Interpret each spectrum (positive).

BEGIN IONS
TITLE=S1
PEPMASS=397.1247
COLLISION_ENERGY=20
137.046 40
167.057 63
201.066 40 C11H9N2O2+ loss of C6H12O7
221.079 72
221.092 21
229.061 46 C12H9N2O3+ loss of C5H12O6
247.071 325 C12H11N2O4+ loss of C5H10O5
265.082 999 C12H13N2O5+ loss of C5H8O4
280.997 59
397.128 125 precursor
END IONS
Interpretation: Ion formula probably C17H21N2O9+. Estimated probability 0.69.

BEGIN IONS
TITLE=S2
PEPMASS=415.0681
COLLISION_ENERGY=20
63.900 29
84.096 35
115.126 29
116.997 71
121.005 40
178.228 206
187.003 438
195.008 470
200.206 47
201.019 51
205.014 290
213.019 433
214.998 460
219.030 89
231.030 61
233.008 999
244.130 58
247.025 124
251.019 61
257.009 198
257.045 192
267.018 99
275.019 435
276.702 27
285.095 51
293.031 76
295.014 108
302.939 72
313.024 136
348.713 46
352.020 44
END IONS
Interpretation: Tentative formulas, best first: C12H21N2O10P2+ (89% of fragment height). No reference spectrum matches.

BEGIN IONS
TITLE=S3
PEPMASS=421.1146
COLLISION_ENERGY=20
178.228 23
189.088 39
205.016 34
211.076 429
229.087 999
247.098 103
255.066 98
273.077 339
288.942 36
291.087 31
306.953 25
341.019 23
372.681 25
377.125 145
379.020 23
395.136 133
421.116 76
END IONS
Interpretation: Precursor loses CO2 to 377.125. Tentative formulas, best first: C21H17N4O6+ (72% of fragment height); C20H21O10+ (63% of fragment height). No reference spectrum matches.

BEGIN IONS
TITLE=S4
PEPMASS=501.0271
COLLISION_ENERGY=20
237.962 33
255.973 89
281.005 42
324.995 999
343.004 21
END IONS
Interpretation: Precursor loses C6H8O6 to 324.995. Tentative formulas, best first: C18H17N2O11S2+ (63% of fragment height). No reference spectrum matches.

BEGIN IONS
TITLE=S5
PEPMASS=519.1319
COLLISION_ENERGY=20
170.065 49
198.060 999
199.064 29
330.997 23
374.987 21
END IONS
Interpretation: Tentative formulas, best first: C24H22F3N4O4S+ (79% of fragment height). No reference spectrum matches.

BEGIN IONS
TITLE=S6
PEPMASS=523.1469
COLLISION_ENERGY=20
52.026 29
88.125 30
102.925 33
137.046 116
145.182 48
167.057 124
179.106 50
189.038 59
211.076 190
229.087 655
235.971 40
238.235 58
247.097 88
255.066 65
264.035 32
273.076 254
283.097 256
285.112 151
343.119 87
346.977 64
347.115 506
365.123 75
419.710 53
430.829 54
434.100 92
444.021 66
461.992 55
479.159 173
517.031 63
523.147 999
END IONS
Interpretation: Precursor loses C6H8O6 to 347.115. Fragments with one fitting formula: 167.057 C6H7N4O2+, 137.046 C5H5N4O+. Tentative formulas, best first: C25H23N4O9+ (78% of fragment height). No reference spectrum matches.

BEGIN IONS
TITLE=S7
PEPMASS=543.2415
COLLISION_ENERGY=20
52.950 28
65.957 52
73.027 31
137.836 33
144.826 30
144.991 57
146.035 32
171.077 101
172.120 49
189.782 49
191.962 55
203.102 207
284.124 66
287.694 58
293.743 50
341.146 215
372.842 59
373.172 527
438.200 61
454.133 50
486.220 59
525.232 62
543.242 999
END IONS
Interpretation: Fragments with one fitting formula: 172.120 C6H14N5O+, 171.077 C7H11N2O3+. Tentative formulas, best first: C22H35N6O10+ (64% of fragment height). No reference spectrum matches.

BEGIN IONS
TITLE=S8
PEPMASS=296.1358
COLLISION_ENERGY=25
98.987 42
116.998 81
135.008 45
136.062 89 C5H6N5+ loss of C7H12O4
154.978 27
164.094 999 C7H10N5+ loss of C5H8O4
168.981 35
186.992 104
211.004 21
212.971 44
228.978 85
230.982 50
246.989 21
253.978 25
253.998 49
254.965 46
271.024 21
272.009 39
END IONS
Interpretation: [M+H]+ of C12H17N5O4; probably N6,N6-Dimethyladenosine, CN(C)c1ncnc2c1ncn2C1OC(CO)C(O)C1O or a near isomer. This scan alone may not settle the call. Estimated probability 0.84.
Ranked candidates for C12H17N5O4 [M+H]+: 21% N6,N6-Dimethyladenosine, CN(C)c1ncnc2c1ncn2C1OC(CO)C(O)C1O; 6% CNc1nc(C)nc2c1ncn2C1OC(CO)C(O)C1O; 4% CN1C=NC(C=N)c2ncn(C3OC(CO)C(O)C3O)c21; 69% none of these

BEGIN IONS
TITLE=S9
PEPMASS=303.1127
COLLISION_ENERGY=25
114.066 294 C4H8N3O+ loss of C7H11NO3S
127.039 55 C6H7O3+ loss of C5H12N4OS
130.050 22
140.082 999 C6H10N3O+ loss of C5H9NO3S
148.043 157 C5H10NO2S+ loss of C6H9N3O2
174.070 72 C6H12N3OS+ loss of C5H7NO3
176.038 27
201.165 25
244.999 27
257.227 63
260.027 36
260.991 41
278.037 79
280.906 55
303.114 63 precursor
END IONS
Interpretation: Ion formula probably C11H19N4O4S+. Estimated probability 0.57.

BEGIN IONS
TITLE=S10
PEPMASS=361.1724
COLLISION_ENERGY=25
70.029 138 C3H4NO+
84.045 79 C4H6NO+
129.066 324 C5H9N2O2+
133.061 999 C4H9N2O3+
137.046 189 C5H5N4O+
167.027 58
167.118 65 C9H15N2O+ loss of C5H10N2O6
171.077 85 C7H11N2O3+ loss of C7H14N2O4
183.113 84 C9H15N2O2+ loss of C5H10N2O5
185.018 74
185.038 576
185.093 81 C8H13N2O3+ loss of C6H12N2O4
185.129 57 C9H17N2O2+ loss of C5H8N2O5
186.992 81
198.087 155 C8H12N3O3+ loss of C6H13NO4
216.098 163 C8H14N3O4+ loss of C6H11NO3
226.083 94 C9H12N3O4+ loss of C5H13NO3
228.135 75 C10H18N3O3+ loss of C4H7NO4
228.939 103
229.119 173 C10H17N2O4+ loss of C4H8N2O3
241.025 186
244.093 615 C9H14N3O5+ loss of C5H11NO2
246.950 63
259.036 82
280.130 121 C13H18N3O4+ loss of CH7NO3
301.979 63
310.993 81
313.008 142
319.990 393
325.008 125
326.007 60
326.135 63 C14H20N3O6+ loss of H2O + NH3
332.998 110
343.020 93
344.017 123
361.175 108 precursor
END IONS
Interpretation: Ion formula probably C14H25N4O7+. Estimated probability 0.50.
Ranked candidates for C14H24N4O7 [M+H]+: 10% Asp-Gln-Val, CC(C)C(NC(=O)C(CCC(N)=O)NC(=O)C(N)CC(=O)O)C(=O)O; 3% Val-Glu-Asn, CC(C)C(N)C(=O)NC(CCC(=O)O)C(=O)NC(CC(N)=O)C(=O)O; 3% Gln-Asp-Val, CC(C)C(NC(=O)C(CC(=O)O)NC(=O)C(N)CCC(N)=O)C(=O)O; 84% none of these

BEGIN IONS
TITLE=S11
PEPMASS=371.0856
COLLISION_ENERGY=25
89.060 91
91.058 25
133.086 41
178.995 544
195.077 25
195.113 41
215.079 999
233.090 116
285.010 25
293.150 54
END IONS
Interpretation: Fragments with one fitting formula: 89.060 C4H9O2+. Tentative formulas, best first: C16H16N2NaO7+ (78% of fragment height); C13H20KN2O8+ (78% of fragment height). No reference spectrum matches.

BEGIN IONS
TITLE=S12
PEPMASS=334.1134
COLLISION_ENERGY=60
56.049 29
56.965 54
57.034 33
60.044 30
67.054 34
70.065 93
71.013 31
72.081 80
73.028 70 C3H5O2+
81.034 150 C5H5O+
82.065 27
84.044 59
84.081 103
85.029 414 C4H5O2+
85.065 42 C5H9O+
91.054 21
95.013 172 C5H3O2+
96.081 23
98.060 22
109.029 999 C6H5O2+
110.071 41
112.022 129
113.030 81
116.966 32
133.028 23
137.981 24
140.016 22
141.018 32
141.054 20
142.086 28
149.046 33
158.027 392
170.976 21
191.034 54 C10H7O4+ loss of C3H13NO5
201.259 21
225.958 20
END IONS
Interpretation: Likely formula C13H16O9 ([M+NH4]+, ion C13H20NO9+). Likely class: Organooxygen compounds. This scan alone may not settle the call. Estimated probability 0.93.
Ranked candidates for C13H16O9 [M+NH4]+: 11% 2-methoxyhydroquinone glucuronide, COc1cc(OC2OC(C(=O)O)C(O)C(O)C2O)ccc1O; 89% none of these

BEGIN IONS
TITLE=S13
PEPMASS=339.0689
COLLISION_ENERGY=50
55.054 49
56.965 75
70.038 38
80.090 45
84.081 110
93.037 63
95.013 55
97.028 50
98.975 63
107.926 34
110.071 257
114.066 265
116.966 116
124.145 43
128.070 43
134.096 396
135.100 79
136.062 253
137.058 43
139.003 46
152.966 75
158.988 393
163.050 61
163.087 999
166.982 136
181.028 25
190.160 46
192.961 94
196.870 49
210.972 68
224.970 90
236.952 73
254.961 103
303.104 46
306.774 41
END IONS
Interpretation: Fragments with one fitting formula: 163.050 C8H7N2O2+, 136.062 C5H6N5+, 134.096 C9H12N+, 114.066 C4H8N3O+, 110.071 C5H8N3+, 95.013 C5H3O2+, 84.081 C5H10N+. Commonly read as 136.062 (protonated adenine), 110.071 (histidine immonium), though other structures fit. No confident formula. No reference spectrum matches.

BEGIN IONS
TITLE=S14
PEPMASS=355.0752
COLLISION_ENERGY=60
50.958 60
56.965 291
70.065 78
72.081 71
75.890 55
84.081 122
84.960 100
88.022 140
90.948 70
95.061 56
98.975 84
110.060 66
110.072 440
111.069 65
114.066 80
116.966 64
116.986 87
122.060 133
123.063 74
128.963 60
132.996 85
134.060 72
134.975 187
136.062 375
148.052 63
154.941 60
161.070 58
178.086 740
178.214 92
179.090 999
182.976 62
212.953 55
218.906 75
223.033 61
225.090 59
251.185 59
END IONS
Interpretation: Fragments with one fitting formula: 136.062 C5H6N5+, 134.060 C8H8NO+, 122.060 C7H8NO+, 114.066 C4H8N3O+, 110.072 C5H8N3+, 110.060 C6H8NO+, 95.061 C5H7N2+, 84.081 C5H10N+, 72.081 C4H10N+, 70.065 C4H8N+. Commonly read as 136.062 (protonated adenine), 110.072 (histidine immonium), though other structures fit. No confident formula. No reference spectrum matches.

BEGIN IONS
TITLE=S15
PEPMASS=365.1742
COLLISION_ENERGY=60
55.054 55 C4H7+
56.965 32
60.081 39
83.049 51 C5H7O+
84.081 56 C5H10N+
85.029 999 C4H5O2+
114.969 43
121.065 38
149.046 21
198.991 24
216.964 40
217.003 32
217.962 31
234.974 20
235.006 29
235.973 25
253.017 27
END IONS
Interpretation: Ion formula probably C15H29N2O6S+. This scan alone may not settle the call. Estimated probability 0.73.

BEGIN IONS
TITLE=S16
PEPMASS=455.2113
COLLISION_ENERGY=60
70.065 90 C4H8N+
84.045 52 C4H6NO+
84.081 68 C5H10N+
99.076 46
110.071 62 C5H8N3+
118.914 51
124.051 596 C5H6N3O+
139.982 130 CH2NO7+
144.033 77
149.046 999 C6H5N4O+
151.084 222 C6H12N2NaO+
152.032 86 C5H7NNaO3+
152.068 80 C6H11NNaO2+
159.991 50
160.028 80
167.056 62 C6H7N4O2+
179.079 166
194.042 201 C7H9NNaO4+
196.019 87
213.109 55
221.015 618
221.999 216 C4H4N3O8+
238.863 56
239.100 153
241.024 66
246.994 349
256.021 42
265.004 571
278.972 83
285.043 46
290.037 213
295.972 49
324.980 54
326.047 62
336.934 69
369.049 42
END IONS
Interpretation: Ion formula probably C18H32N4NaO8+. This scan alone may not settle the call. Estimated probability 0.84.
Ranked candidates for C9H16N2O4 [2M+Na]+: 25% N-acetyltheanine, CCNC(=O)CCC(NC(C)=O)C(=O)O; 3% 2-acetamido-5-(dimethylamino)-5-oxopentanoic acid, CC(=O)NC(CCC(=O)N(C)C)C(=O)O; 72% none of these

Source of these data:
Study organism: Homo sapiens
Study: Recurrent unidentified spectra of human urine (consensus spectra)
